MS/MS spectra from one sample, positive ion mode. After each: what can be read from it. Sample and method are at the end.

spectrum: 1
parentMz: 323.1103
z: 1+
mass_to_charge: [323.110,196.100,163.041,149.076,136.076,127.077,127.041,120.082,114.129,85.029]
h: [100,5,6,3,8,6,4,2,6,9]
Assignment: By mass alone: 136.076 C8H10NO+, 120.082 C8H10N+. Commonly read as 136.076 (tyrosine immonium), 120.082 (phenylalanine immonium), though other structures fit. Formula: undetermined. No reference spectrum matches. Retention time: 92 s.

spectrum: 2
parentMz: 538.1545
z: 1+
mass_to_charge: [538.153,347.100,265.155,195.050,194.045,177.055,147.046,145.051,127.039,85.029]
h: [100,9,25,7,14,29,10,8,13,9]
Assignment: Tentative composition C22H29NNaO13+. A better scan would help confirm this. (p = 0.61). Retention time: 98 s.
Annotated peaks: 538.153 = C22H29NNaO13+ precursor | 347.100 = C17H17NO7+• | 195.050 = C6H11O7+ | 194.045 = C9H8NO4+ | 177.055 = C10H9O3+ | 127.039 = C6H7O3+ | 85.029 = C4H5O2+

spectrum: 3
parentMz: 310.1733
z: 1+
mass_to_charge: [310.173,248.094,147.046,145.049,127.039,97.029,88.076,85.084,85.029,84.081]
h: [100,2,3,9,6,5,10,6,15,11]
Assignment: By mass alone: 88.076 C4H10NO+, 85.029 C4H5O2+, 84.081 C5H10N+. Commonly read as 84.081 (lysine or pipecolate immonium), though other structures fit. Formula: undetermined. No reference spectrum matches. Retention time: 98 s.

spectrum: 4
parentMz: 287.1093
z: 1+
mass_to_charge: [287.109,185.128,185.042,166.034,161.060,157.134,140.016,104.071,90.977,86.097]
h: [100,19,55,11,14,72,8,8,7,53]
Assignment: By mass alone: 86.097 C5H12N+. Commonly read as 86.097 (leucine or isoleucine immonium), though other structures fit. Formula: undetermined. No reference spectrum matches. Retention time: 96 s.

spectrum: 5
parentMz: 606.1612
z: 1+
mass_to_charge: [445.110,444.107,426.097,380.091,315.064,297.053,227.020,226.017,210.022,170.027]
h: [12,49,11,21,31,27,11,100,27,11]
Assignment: Tentative composition C23H32N3O14S+. (p = 0.72). Retention time: 107 s.
Annotated peaks: 444.107 = C17H22N3O9S+ | 426.097 = C17H20N3O8S+ | 380.091 = C16H18N3O6S+ | 226.017 = C9H8NO4S+ | 210.022 = C9H8NO3S+ | 170.027 = C7H8NO2S+

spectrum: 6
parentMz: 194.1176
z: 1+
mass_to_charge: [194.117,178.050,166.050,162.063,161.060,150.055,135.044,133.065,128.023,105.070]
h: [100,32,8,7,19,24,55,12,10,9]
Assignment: Likely formula C11H15NO2 ([M+H]+, ion C11H16NO2+). (p = 0.80). Retention time: 95 s.
Annotated peaks: 194.117 = C11H16NO2+ precursor | 150.055 = C8H8NO2+ | 135.044 = C8H7O2+ | 133.065 = C9H9O+ | 105.070 = C8H9+

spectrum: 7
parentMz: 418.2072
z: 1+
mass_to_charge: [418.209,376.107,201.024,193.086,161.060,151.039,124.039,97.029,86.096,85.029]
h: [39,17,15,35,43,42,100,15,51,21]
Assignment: By mass alone: 124.039 C6H6NO2+, 86.096 C5H12N+. Commonly read as 86.096 (leucine or isoleucine immonium), though other structures fit. Formula: undetermined. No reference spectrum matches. Retention time: 103 s.

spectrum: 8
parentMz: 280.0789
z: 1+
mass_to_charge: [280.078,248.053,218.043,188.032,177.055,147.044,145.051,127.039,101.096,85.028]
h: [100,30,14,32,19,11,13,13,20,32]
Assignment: Tentative composition C11H15NNaO6+. A better scan would help confirm this. (p = 0.76). Retention time: 95 s.
Annotated peaks: 280.078 = C11H15NNaO6+ precursor | 248.053 = C10H11NNaO5+ | 218.043 = C9H9NNaO4+ | 188.032 = C8H7NNaO3+ | 177.055 = C10H9O3+ | 147.044 = C9H7O2+ | 145.051 = C9H7NO+• | 127.039 = C6H7O3+ | 101.096 = C6H13O+ | 85.028 = C4H5O2+

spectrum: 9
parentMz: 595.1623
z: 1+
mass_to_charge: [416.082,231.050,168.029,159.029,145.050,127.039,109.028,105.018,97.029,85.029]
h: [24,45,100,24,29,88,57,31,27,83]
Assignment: Formula candidates: C22H31N2O17+ 0.62. The first would be C22H30N2O17 as [M+H]+. If C22H31N2O17+: fragment formulas: 416.082 C16H18NO12+, 231.050 C9H11O7+, 168.029 C7H6NO4+, 159.029 C6H7O5+, 145.050 C6H9O4+, 127.039 C6H7O3+, 109.028 C6H5O2+, 105.018 C3H5O4+, 97.029 C5H5O2+, 85.029 C4H5O2+. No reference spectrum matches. Retention time: 92 s.

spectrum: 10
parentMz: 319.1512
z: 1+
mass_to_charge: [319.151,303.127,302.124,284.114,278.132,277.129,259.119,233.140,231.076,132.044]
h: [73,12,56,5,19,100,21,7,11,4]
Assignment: Tentative composition C14H19N6O3+. (p = 0.77). Retention time: 102 s.
Annotated peaks: 319.151 = C14H19N6O3+ precursor | 302.124 = C14H16N5O3+ | 284.114 = C14H14N5O2+ | 277.129 = C13H17N4O3+ | 259.119 = C13H15N4O2+ | 233.140 = C12H17N4O+ | 231.076 = C12H11N2O3+

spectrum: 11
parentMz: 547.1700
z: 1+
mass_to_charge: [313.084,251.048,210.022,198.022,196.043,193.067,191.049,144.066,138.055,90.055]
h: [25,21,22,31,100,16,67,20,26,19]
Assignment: Tentative composition C21H31N4O11S+. (p = 0.63). Retention time: 105 s.
Annotated peaks: 313.084 = C13H17N2O5S+ | 210.022 = C9H8NO3S+ | 198.022 = C8H8NO3S+ | 196.043 = C9H10NO2S+ | 193.067 = C9H11N3S+• | 144.066 = C6H10NO3+ | 138.055 = C7H8NO2+ | 90.055 = C3H8NO2+

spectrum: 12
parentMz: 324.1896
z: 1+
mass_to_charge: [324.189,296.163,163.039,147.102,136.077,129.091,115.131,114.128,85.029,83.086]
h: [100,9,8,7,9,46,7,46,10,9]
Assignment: By mass alone: 114.128 C7H16N+, 85.029 C4H5O2+. Formula: undetermined. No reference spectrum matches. Retention time: 96 s.

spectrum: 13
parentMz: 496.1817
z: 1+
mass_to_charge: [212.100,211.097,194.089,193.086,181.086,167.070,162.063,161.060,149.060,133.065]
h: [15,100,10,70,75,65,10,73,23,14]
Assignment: Tentative composition C23H30NO11+. (p = 0.81). Retention time: 109 s.
Annotated peaks: 211.097 = C11H15O4+ | 193.086 = C11H13O3+ | 181.086 = C10H13O3+ | 167.070 = C9H11O3+ | 161.060 = C10H9O2+ | 149.060 = C9H9O2+ | 133.065 = C9H9O+

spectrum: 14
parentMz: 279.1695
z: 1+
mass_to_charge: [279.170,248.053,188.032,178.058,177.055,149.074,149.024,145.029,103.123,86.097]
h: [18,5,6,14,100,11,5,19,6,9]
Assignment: Tentatively Feruloylcadaverine, COc1cc(C=CC(=O)NCCCCCN)ccc1O (C15H22N2O3, [M+H]+). Likely class: Cinnamic acids and derivatives. (p = 0.53). Retention time: 93 s.
Annotated peaks: 279.170 = C15H23N2O3+ precursor | 177.055 = C10H9O3+ | 149.024 = C8H5O3+ | 145.029 = C9H5O2+ | 103.123 = C5H15N2+ | 86.097 = C5H12N+
Chance of each structure for C15H22N2O3 [M+H]+: Feruloylcadaverine, COc1cc(C=CC(=O)NCCCCCN)ccc1O, p=53% | not listed, p=47%

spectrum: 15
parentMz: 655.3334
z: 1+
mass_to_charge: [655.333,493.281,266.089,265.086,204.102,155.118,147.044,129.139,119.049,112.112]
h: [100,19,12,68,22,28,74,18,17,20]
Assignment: Likely formula C34H46N4O9 ([M+H]+, ion C34H47N4O9+). (p = 0.77). Retention time: 97 s.
Annotated peaks: 655.333 = C34H47N4O9+ precursor | 493.281 = C28H37N4O4+ | 265.086 = C17H13O3+ | 204.102 = C12H14NO2+ | 155.118 = C8H15N2O+ | 147.044 = C9H7O2+ | 129.139 = C7H17N2+ | 119.049 = C8H7O+ | 112.112 = C7H14N+

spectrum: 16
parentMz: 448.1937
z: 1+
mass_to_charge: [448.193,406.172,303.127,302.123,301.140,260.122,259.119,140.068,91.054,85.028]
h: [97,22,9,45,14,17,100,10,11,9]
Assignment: Tentatively NC1=NC2NCC(CNc3ccc(C(=O)NC(CCC(=O)O)C(=O)O)cc3)NC2C(=O)N1 (C19H25N7O6, [M+H]+). Likely class: Carboxylic acids and derivatives. (p = 0.56). Retention time: 97 s.
Annotated peaks: 448.193 = C19H26N7O6+ precursor | 406.172 = C18H24N5O6+ | 302.123 = C14H16N5O3+ | 91.054 = C7H7+ | 85.028 = C4H5O2+
Chance of each structure for C19H25N7O6 [M+H]+: NC1=NC2NCC(CNc3ccc(C(=O)NC(CCC(=O)O)C(=O)O)cc3)NC2C(=O)N1, p=56% | not listed, p=44%

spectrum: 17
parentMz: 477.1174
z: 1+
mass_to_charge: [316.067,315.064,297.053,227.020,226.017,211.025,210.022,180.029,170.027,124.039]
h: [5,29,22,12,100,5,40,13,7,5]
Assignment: Likely formula C18H24N2O11S ([M+H]+, ion C18H25N2O11S+). (p = 0.74). Retention time: 95 s.
Annotated peaks: 315.064 = C12H15N2O6S+ | 297.053 = C12H13N2O5S+ | 226.017 = C9H8NO4S+ | 210.022 = C9H8NO3S+ | 180.029 = C8H6NO4+ | 170.027 = C7H8NO2S+ | 124.039 = C6H6NO2+

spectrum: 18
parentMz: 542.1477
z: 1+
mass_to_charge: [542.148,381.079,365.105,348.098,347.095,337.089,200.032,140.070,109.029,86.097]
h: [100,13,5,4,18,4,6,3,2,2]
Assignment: Likely formula C21H29NO14 ([M+Na]+, ion C21H29NNaO14+). (p = 0.87). Retention time: 110 s.
Annotated peaks: 542.148 = C21H29NNaO14+ precursor | 381.079 = C15H18NaO10+ | 365.105 = C12H22NaO11+ | 347.095 = C12H20NaO10+ | 337.089 = C14H18NaO8+ | 200.032 = C9H7NNaO3+ | 140.070 = C7H10NO2+ | 109.029 = C6H5O2+ | 86.097 = C5H12N+

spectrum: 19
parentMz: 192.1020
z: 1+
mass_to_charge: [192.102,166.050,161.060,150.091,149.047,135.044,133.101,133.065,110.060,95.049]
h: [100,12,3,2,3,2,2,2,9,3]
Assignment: Composition C11H14NO2+; not identified further. (p = 0.95). Retention time: 109 s.
Annotated peaks: 192.102 = C11H14NO2+ precursor | 161.060 = C10H9O2+ | 150.091 = C9H12NO+ | 149.047 = C8H7NO2+• | 135.044 = C8H7O2+ | 133.101 = C10H13+ | 133.065 = C9H9O+ | 110.060 = C6H8NO+ | 95.049 = C6H7O+

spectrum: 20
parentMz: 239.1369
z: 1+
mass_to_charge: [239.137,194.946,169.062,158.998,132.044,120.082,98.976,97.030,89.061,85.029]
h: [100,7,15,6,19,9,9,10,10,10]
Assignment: By mass alone: 89.061 C4H9O2+, 85.029 C4H5O2+. Commonly read as 89.061 (polyethylene glycol unit), though other structures fit. Formula: undetermined. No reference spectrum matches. Retention time: 107 s.

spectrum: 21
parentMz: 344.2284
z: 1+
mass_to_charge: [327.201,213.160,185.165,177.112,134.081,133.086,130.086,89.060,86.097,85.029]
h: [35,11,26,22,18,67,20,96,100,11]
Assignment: Tentative composition C14H34NO8+. (p = 0.89). Retention time: 108 s.
Annotated peaks: 327.201 = C14H31O8+ | 177.112 = C8H17O4+ | 133.086 = C6H13O3+ | 89.060 = C4H9O2+ | 85.029 = C4H5O2+

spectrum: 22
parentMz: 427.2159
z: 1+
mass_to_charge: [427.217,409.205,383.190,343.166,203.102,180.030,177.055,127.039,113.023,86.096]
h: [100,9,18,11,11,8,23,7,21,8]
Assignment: Tentative composition C19H31N4O7+. A better scan would help confirm this. (p = 0.53). Retention time: 97 s.
Annotated peaks: 427.217 = C19H31N4O7+ precursor | 203.102 = C8H15N2O4+ | 180.030 = C8H6NO4+ | 177.055 = C10H9O3+ | 127.039 = C6H7O3+ | 113.023 = C5H5O3+ | 86.096 = C5H12N+

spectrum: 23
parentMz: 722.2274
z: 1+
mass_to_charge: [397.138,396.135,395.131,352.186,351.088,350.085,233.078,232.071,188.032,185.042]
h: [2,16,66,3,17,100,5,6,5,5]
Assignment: Tentative composition C31H41NNaO17+. (p = 0.77). Retention time: 102 s.
Annotated peaks: 395.131 = C17H24NaO9+ | 350.085 = C14H17NNaO8+ | 233.078 = C11H14NaO4+ | 188.032 = C8H7NNaO3+ | 185.042 = C6H10NaO5+

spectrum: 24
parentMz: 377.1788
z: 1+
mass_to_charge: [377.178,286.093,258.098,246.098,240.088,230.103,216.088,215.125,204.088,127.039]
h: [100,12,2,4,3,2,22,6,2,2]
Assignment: Tentative composition C15H30NaO9+. A better scan would help confirm this. Retention time: 97 s.

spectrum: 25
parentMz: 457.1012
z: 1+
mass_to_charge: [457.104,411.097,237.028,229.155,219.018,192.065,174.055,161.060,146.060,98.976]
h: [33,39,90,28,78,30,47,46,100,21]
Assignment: Reads as calcium adduct ion (CaC17H22N4O7Na+). (p = 0.53). Retention time: 104 s.

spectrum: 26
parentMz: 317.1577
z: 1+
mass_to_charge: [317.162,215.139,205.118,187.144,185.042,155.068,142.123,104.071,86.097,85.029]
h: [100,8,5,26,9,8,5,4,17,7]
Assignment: By mass alone: 142.123 C8H16NO+, 104.071 C4H10NO2+, 86.097 C5H12N+, 85.029 C4H5O2+. Commonly read as 86.097 (leucine or isoleucine immonium), though other structures fit. Formula: undetermined. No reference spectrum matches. Retention time: 94 s.

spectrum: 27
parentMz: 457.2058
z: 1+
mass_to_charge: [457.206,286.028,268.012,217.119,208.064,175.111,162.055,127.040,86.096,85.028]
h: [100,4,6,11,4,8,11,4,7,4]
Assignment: By mass alone: 86.096 C5H12N+, 85.028 C4H5O2+. Commonly read as 86.096 (leucine or isoleucine immonium), though other structures fit. Formula: undetermined. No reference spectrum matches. Retention time: 107 s.

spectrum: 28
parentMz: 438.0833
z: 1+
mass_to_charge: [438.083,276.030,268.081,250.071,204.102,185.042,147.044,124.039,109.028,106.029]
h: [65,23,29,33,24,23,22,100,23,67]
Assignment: Precursor loses C6H10O5 to 276.030. By mass alone: 124.039 C6H6NO2+, 109.028 C6H5O2+. Formula: undetermined. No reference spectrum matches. Retention time: 107 s.

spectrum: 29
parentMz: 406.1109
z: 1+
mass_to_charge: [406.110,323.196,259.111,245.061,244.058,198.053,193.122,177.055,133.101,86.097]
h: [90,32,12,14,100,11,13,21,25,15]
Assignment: Precursor loses C6H10O5 to 244.058. By mass alone: 133.101 C10H13+, 86.097 C5H12N+. Formula: undetermined. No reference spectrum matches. Retention time: 108 s.

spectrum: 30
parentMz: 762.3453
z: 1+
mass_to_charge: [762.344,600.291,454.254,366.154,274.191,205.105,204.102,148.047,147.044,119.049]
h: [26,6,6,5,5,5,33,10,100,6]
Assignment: Likely formula C37H51N3O14 ([M+H]+, ion C37H52N3O14+). (p = 0.86). Retention time: 109 s.
Annotated peaks: 762.344 = C37H52N3O14+ precursor | 600.291 = C31H42N3O9+ | 454.254 = C22H36N3O7+ | 366.154 = C18H24NO7+ | 274.191 = C16H24N3O+ | 204.102 = C12H14NO2+ | 147.044 = C9H7O2+ | 119.049 = C8H7O+
Chance of each structure for C37H51N3O14 [M+H]+: O=C(C=Cc1ccc(OC2OC(CO)C(O)C(O)C2O)cc1)NCCCCNCCCNC(=O)C=Cc1ccc(OC2OC(CO)C(O)C(O)C2O)cc1 (in silico), p=13% | not listed, p=87%

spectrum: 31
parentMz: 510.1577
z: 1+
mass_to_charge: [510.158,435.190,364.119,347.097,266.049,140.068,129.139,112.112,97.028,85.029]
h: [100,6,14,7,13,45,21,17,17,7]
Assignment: Likely formula C21H29NO12 ([M+Na]+, ion C21H29NNaO12+). This ion alone may not settle the call. (p = 0.75). Retention time: 99 s.
Annotated peaks: 510.158 = C21H29NNaO12+ precursor | 140.068 = C5H11NNaO2+ | 112.112 = C7H14N+ | 97.028 = C5H5O2+ | 85.029 = C4H5O2+

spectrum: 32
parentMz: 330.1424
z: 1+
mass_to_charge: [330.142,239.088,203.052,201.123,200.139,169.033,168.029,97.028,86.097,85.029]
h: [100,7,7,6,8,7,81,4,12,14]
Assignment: Likely formula C15H21N3O4 ([M+Na]+, ion C15H21N3NaO4+). Likely class: Carboxylic acids and derivatives. This ion alone may not settle the call. (p = 0.89). Retention time: 96 s.
Annotated peaks: 330.142 = C15H21N3NaO4+ precursor | 201.123 = C9H17N2O3+ | 200.139 = C9H18N3O2+ | 168.029 = C7H6NO4+ | 97.028 = C5H5O2+ | 86.097 = C5H12N+ | 85.029 = C4H5O2+

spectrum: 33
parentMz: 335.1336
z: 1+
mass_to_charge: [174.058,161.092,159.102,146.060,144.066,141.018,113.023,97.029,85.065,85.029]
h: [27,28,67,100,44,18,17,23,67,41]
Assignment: Likely formula C14H24O10 ([M+H-H2O]+, ion C14H23O9+). A better scan would help confirm this. (p = 0.77). Retention time: 102 s.
Annotated peaks: 159.102 = C8H15O3+ | 141.018 = C6H5O4+ | 113.023 = C5H5O3+ | 97.029 = C5H5O2+ | 85.065 = C5H9O+ | 85.029 = C4H5O2+

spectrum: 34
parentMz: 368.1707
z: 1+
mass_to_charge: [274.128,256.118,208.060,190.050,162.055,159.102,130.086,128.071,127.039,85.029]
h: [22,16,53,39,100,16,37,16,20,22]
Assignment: Formula candidates: C18H26NO7+ 0.83. If C18H26NO7+: peaks explained: 274.128 C12H20NO6+, 256.118 C12H18NO5+, 208.060 C10H10NO4+, 190.050 C10H8NO3+, 162.055 C9H8NO2+, 159.102 C8H15O3+, 127.039 C6H7O3+, 85.029 C4H5O2+. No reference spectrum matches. Retention time: 98 s.

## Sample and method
Source: Zea mays with Bacillus subtilis
Acquired on: Q-Exactive
Preparation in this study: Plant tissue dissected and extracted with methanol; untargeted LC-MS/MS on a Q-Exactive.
Extract: methanol
Treatment: Bacillus subtilis inoculation
Material: corn plant tissue
Data set: Corn-Bacillus Interaction V
Tags: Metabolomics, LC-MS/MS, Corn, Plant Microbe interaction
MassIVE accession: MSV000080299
